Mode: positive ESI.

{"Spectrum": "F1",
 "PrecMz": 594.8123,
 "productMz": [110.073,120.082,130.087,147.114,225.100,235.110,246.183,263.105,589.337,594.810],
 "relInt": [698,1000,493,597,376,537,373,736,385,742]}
Fragments with one fitting formula: 130.087 C6H12NO2+. Retention 3.2 min.

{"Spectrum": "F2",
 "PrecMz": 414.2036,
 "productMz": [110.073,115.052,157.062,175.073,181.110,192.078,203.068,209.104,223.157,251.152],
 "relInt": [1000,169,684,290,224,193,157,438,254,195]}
No annotation. Retention 3.2 min.

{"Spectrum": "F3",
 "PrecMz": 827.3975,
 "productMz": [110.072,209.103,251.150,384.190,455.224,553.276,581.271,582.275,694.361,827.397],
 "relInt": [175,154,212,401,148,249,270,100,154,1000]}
No annotation. Retention 3.2 min.

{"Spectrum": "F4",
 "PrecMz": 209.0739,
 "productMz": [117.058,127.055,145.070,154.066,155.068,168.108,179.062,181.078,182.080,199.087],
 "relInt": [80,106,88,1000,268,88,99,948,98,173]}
Neutral losses: CO to 181.078. Retention 3.3 min.

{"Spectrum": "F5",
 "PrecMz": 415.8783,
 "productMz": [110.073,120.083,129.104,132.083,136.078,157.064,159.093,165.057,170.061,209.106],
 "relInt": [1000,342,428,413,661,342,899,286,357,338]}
No confident match or formula. Retention 3.3 min.

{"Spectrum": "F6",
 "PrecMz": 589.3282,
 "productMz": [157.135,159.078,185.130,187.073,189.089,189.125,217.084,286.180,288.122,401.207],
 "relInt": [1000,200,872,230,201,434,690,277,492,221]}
No confident match or formula. Retention 3.3 min.

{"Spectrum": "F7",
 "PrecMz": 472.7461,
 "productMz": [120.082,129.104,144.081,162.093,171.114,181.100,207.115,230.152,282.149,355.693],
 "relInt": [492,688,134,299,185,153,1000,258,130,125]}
Fragments with one fitting formula: 144.081 C10H10N+, 120.082 C8H10N+. Possible markers: 120.082 (phenylalanine immonium). Retention 3.3 min.

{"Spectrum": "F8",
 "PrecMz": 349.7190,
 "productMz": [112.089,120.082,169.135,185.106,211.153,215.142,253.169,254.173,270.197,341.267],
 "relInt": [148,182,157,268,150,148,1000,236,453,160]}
Fragments with one fitting formula: 120.082 C8H10N+. Possible markers: 120.082 (phenylalanine immonium). Retention 3.4 min.

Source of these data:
Listed for the study as a whole: Homo sapiens, Rattus norvegicus
MS platform: maXis
Preparation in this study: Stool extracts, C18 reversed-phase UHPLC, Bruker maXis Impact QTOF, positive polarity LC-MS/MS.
Material: stool
Method: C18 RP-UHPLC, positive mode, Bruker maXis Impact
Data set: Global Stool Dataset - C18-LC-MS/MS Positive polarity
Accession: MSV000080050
